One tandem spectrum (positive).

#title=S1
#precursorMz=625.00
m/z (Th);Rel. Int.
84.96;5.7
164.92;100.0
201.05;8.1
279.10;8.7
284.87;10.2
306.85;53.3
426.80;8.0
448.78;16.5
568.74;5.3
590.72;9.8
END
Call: Likely inorganic or metal-containing ion. RT 0.4 min.

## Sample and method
Run type: blank
Method: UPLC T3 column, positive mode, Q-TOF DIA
Study: CoverCrop RootExudates LCMS/MS DIA
Tags: cover crops, root exudates
